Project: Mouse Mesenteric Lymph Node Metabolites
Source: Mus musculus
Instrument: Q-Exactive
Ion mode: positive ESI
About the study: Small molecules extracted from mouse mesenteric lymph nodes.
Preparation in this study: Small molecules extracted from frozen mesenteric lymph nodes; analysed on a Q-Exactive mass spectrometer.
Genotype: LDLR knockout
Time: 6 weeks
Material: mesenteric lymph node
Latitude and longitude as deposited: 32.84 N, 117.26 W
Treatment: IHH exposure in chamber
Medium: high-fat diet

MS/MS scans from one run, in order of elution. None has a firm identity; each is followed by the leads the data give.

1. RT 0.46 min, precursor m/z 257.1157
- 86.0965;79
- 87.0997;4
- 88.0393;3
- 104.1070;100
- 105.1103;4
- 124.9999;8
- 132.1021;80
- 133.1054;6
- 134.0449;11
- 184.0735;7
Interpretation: Low-mass fragments fit 104.1070 C5H14NO+, 86.0965 C5H12N+. Possible markers: 104.1070 (choline). No confident formula. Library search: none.

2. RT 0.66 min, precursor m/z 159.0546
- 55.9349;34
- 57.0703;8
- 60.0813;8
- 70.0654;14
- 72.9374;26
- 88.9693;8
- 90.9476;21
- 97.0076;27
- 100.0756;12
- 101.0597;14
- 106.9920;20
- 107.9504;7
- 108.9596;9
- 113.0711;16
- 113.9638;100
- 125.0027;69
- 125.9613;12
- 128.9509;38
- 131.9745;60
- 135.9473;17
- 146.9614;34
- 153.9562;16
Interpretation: No confident formula. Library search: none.

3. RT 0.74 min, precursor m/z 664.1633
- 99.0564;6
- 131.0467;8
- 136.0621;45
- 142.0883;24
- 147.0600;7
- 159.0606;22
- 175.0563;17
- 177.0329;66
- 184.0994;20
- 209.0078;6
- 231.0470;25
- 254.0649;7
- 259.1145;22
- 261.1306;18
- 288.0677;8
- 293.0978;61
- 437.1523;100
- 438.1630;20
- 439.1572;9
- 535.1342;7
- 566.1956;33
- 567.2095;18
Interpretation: Low-mass fragments fit 99.0564 C4H7N2O+. No confident formula. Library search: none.

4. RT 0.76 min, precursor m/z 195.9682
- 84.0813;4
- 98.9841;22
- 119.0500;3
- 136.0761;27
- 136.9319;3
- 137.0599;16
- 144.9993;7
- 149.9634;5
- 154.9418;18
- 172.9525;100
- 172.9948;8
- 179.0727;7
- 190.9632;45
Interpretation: Likely inorganic or metal-containing ion.

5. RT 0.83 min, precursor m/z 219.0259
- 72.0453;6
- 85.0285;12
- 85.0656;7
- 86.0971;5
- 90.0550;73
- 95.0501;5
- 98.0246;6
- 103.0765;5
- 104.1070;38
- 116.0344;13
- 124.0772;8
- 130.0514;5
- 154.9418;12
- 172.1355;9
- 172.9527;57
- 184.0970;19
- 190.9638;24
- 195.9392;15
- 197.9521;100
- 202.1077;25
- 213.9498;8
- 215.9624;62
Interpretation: Low-mass fragments fit 116.0344 C4H6NO3+, 95.0501 C6H7O+, 90.0550 C3H8NO2+, 85.0285 C4H5O2+. No confident formula. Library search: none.

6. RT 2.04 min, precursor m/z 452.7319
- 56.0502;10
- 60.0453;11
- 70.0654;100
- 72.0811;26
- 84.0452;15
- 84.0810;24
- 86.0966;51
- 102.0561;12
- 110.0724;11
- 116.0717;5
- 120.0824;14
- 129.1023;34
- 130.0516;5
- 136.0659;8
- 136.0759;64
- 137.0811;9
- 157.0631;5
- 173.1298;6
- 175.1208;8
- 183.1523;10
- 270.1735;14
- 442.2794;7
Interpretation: Low-mass fragments fit 116.0717 C5H10NO2+, 102.0561 C4H8NO2+, 86.0966 C5H12N+, 84.0810 C5H10N+, 84.0452 C4H6NO+, 72.0811 C4H10N+, 70.0654 C4H8N+, 60.0453 C2H6NO+, 56.0502 C3H6N+. Possible markers: 86.0966 (leucine or isoleucine immonium), 84.0810 (lysine or pipecolate immonium), 70.0654 (proline immonium). No confident formula. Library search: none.

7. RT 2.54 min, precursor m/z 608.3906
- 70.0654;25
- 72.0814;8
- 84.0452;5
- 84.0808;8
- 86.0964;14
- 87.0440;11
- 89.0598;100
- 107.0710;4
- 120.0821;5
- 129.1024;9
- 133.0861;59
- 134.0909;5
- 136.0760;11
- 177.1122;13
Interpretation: Tentative composition C26H58NO14+.
Peak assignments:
177.1122 C8H17O4+
133.0861 C6H13O3+
107.0710 C4H11O3+
89.0598 C4H9O2+
87.0440 C4H7O2+

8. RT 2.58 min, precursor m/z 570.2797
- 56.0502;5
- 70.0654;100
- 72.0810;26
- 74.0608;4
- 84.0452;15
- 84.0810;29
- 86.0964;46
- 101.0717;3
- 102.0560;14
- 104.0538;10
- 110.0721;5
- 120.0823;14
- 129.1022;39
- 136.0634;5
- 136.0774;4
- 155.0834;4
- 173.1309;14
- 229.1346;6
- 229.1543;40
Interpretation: Low-mass fragments fit 102.0560 C4H8NO2+, 86.0964 C5H12N+, 84.0810 C5H10N+, 84.0452 C4H6NO+, 72.0810 C4H10N+, 70.0654 C4H8N+. Possible markers: 86.0964 (leucine or isoleucine immonium), 84.0810 (lysine or pipecolate immonium), 70.0654 (proline immonium). No confident formula. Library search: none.

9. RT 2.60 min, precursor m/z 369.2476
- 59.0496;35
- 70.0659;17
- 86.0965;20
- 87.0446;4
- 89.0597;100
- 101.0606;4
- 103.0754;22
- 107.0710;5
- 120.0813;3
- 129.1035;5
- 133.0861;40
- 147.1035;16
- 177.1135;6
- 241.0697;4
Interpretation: Low-mass fragments fit 89.0597 C4H9O2+, 86.0965 C5H12N+, 70.0659 C4H8N+, 59.0496 C3H7O+. Possible markers: 89.0597 (polyethylene glycol unit), 86.0965 (leucine or isoleucine immonium), 70.0659 (proline immonium). No confident formula. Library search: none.

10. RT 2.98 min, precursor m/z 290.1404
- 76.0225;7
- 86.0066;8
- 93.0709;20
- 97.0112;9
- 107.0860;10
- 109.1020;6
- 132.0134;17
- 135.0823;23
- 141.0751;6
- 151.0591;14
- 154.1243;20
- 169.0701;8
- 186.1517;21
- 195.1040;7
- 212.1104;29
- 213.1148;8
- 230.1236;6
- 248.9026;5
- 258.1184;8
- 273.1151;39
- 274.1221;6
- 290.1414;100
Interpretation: Likely formula C13H23NO4S ([M+H]+, ion C13H24NO4S+).
Peak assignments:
290.1414 C13H24NO4S+ (precursor)
273.1151 C13H21O4S+ (NH3 lost)
212.1104 C11H18NOS+ (C2H6O3 lost)
195.1040 C8H19O3S+ (C5H5NO lost)
109.1020 C8H13+
107.0860 C8H11+
97.0112 C5H5S+
93.0709 C7H9+
86.0066 C3H4NS+
76.0225 C2H6NS+
Ranked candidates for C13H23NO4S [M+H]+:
0.21 COC(=O)CCCCCCCC1NC(C(=O)O)CS1 (in silico)
0.79 none of these

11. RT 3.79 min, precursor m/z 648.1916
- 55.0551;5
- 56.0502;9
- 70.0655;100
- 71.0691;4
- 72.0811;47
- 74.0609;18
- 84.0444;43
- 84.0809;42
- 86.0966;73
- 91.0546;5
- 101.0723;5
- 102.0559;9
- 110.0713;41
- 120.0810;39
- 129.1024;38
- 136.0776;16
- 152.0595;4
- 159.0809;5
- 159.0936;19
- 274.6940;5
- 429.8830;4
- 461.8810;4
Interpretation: Low-mass fragments fit 120.0810 C8H10N+, 102.0559 C4H8NO2+, 91.0546 C7H7+, 86.0966 C5H12N+, 84.0809 C5H10N+, 84.0444 C4H6NO+, 74.0609 C3H8NO+, 72.0811 C4H10N+, 70.0655 C4H8N+, 56.0502 C3H6N+, 55.0551 C4H7+. Possible markers: 120.0810 (phenylalanine immonium), 86.0966 (leucine or isoleucine immonium), 84.0809 (lysine or pipecolate immonium). No confident formula. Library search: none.

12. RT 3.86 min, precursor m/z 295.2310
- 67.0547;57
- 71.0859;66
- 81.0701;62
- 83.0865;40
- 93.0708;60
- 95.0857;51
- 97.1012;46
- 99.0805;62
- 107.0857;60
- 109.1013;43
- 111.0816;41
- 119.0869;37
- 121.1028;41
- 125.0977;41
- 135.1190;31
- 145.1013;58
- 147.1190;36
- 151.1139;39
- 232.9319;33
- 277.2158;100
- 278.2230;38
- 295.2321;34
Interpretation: Low-mass fragments fit 95.0857 C7H11+, 93.0708 C7H9+, 83.0865 C6H11+, 81.0701 C6H9+, 71.0859 C5H11+, 67.0547 C5H7+. No confident formula. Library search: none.

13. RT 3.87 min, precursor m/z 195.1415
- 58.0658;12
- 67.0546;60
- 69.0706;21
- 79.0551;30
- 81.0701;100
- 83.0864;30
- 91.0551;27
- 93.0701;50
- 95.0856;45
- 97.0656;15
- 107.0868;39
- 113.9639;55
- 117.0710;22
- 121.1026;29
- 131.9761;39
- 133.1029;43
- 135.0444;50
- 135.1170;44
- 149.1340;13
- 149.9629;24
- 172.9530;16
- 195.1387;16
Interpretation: No confident formula. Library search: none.

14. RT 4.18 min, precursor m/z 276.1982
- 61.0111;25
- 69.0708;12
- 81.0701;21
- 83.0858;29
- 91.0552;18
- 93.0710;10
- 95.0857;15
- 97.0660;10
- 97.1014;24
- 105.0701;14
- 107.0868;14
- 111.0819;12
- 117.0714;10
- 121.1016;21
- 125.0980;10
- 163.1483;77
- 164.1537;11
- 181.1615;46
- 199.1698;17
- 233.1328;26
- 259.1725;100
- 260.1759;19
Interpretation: Neutral losses: NH3 to 259.1725. Low-mass fragments fit 121.1016 C9H13+, 107.0868 C8H11+, 97.1014 C7H13+, 97.0660 C6H9O+, 93.0710 C7H9+, 91.0552 C7H7+, 83.0858 C6H11+, 69.0708 C5H9+. Possible markers: 91.0552 (benzyl or tropylium). No confident formula. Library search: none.

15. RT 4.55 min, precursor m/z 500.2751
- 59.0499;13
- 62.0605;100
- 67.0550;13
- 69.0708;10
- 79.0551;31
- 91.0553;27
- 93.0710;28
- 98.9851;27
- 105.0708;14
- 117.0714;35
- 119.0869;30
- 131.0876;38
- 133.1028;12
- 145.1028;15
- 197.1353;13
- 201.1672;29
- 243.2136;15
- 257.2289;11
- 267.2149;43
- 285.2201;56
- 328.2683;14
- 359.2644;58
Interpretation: Probably LPE 20:5, C25H42NO7P, as [M+H]+.
Peak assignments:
285.2201 C20H29O+
105.0708 C8H9+
98.9851 H4O4P+
93.0710 C7H9+
91.0553 C7H7+
79.0551 C6H7+
69.0708 C5H9+
67.0550 C5H7+
62.0605 C2H8NO+
59.0499 C3H7O+

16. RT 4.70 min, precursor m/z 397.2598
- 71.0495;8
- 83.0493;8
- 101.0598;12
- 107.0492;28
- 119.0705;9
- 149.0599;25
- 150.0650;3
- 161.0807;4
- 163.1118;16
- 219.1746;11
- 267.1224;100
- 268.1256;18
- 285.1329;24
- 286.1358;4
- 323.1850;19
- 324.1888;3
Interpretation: Likely CC(C)(C)c1cc(CCC(=O)OCC(CO)(CO)CO)cc(C(C)(C)C)c1O (C22H36O6, [M+H]+).
Peak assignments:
323.1850 C18H27O5+ (C4H10O lost)
285.1329 C14H21O6+
267.1224 C14H19O5+
219.1746 C15H23O+
163.1118 C11H15O+
161.0807 C7H13O4+
149.0599 C9H9O2+
119.0705 C5H11O3+
107.0492 C7H7O+ hydroxybenzyl
101.0598 C5H9O2+
83.0493 C5H7O+
71.0495 C4H7O+
Ranked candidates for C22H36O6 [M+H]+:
0.71 CC(C)(C)c1cc(CCC(=O)OCC(CO)(CO)CO)cc(C(C)(C)C)c1O
0.03 CC(C)(C)c1cc(CCC(=O)C(O)C(CO)(CO)CO)cc(C(C)(C)C)c1O
0.26 none of these

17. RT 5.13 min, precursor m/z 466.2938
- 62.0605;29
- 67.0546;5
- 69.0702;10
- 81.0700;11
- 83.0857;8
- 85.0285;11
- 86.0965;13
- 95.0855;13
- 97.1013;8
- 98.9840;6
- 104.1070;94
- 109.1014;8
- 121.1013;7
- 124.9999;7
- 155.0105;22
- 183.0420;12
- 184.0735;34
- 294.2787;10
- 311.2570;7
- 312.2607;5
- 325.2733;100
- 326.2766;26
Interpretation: The ion is C22H45NO7P+. This scan alone may not settle the call.
Peak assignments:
325.2733 C20H37O3+
311.2570 C19H35O3+
294.2787 C19H36NO+
184.0735 C5H15NO4P+
183.0420 C5H12O5P+
155.0105 C3H8O5P+
124.9999 C2H6O4P+
121.1013 C9H13+
109.1014 C8H13+
104.1070 C5H14NO+
98.9840 H4O4P+
97.1013 C7H13+
95.0855 C7H11+
86.0965 C5H12N+
85.0285 C4H5O2+
83.0857 C6H11+
81.0700 C6H9+
69.0702 C5H9+
67.0546 C5H7+
62.0605 C2H8NO+

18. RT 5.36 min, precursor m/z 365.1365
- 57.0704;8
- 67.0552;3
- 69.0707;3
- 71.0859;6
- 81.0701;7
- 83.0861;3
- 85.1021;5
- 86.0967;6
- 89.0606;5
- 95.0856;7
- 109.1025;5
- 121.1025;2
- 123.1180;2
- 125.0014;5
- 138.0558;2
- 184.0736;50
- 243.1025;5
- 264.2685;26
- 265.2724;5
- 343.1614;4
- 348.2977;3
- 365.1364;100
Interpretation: Low-mass fragments fit 109.1025 C8H13+, 95.0856 C7H11+, 89.0606 C4H9O2+, 86.0967 C5H12N+, 85.1021 C6H13+, 83.0861 C6H11+, 81.0701 C6H9+, 71.0859 C5H11+, 69.0707 C5H9+, 67.0552 C5H7+, 57.0704 C4H9+. No confident formula. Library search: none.

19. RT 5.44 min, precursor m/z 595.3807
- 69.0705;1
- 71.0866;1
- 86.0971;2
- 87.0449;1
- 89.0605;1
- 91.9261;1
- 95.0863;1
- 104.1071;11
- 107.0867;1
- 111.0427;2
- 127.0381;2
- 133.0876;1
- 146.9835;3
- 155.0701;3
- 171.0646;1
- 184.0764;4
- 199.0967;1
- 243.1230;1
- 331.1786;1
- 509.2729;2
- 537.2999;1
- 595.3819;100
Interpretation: Low-mass fragments fit 107.0867 C8H11+, 104.1071 C5H14NO+, 95.0863 C7H11+, 89.0605 C4H9O2+, 87.0449 C4H7O2+, 86.0971 C5H12N+, 71.0866 C5H11+, 69.0705 C5H9+. Possible markers: 104.1071 (choline), 86.0971 (leucine or isoleucine immonium). No confident formula. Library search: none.

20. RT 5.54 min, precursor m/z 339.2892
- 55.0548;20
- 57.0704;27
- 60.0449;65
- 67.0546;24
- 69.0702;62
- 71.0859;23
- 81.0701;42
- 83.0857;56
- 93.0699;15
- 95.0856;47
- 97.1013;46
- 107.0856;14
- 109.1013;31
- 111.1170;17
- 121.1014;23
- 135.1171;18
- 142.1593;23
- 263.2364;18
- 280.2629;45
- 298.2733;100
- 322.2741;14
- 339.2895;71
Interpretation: The ion is C21H39O3+. Possibly formed in the source.
Peak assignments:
339.2895 C21H39O3+ (precursor)
263.2364 C18H31O+ (C3H8O2 lost)
135.1171 C10H15+
121.1014 C9H13+
111.1170 C8H15+
109.1013 C8H13+
107.0856 C8H11+
97.1013 C7H13+
95.0856 C7H11+
93.0699 C7H9+
83.0857 C6H11+
81.0701 C6H9+
71.0859 C5H11+
69.0702 C5H9+
67.0546 C5H7+
57.0704 C4H9+
55.0548 C4H7+

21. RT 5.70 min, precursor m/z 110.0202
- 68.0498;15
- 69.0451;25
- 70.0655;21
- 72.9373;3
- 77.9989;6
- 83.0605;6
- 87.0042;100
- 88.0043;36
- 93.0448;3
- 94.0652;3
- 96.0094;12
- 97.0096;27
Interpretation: No confident formula. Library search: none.

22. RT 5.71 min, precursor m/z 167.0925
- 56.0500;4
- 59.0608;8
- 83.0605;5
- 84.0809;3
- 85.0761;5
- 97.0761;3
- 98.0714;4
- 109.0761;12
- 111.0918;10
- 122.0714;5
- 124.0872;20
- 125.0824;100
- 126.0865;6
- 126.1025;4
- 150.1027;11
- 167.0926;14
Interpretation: Likely formula C7H10N4O ([M+H]+, ion C7H11N4O+).
Peak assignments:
167.0926 C7H11N4O+ (precursor)
125.0824 C5H9N4+ (C2H2O lost)
124.0872 C6H10N3+ (HNCO lost)
122.0714 C6H8N3+ (CH3NO lost)
111.0918 C6H11N2+ (CN2O lost)
109.0761 C6H9N2+ (CH2N2O lost)
85.0761 C4H9N2+ (C3H2N2O lost)
83.0605 C4H7N2+ (C3H4N2O lost)
59.0608 C2H7N2+
Ranked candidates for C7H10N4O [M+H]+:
0.09 CC(=O)Nc1nc(C)nc(C)n1 (in silico)
0.05 CC(=O)Nc1nnc(C)c(C)n1 (in silico)
0.04 N-(4-amino-2-methylpyrimidin-5-yl)acetamide, CC(=O)Nc1cnc(C)nc1N
0.82 none of these
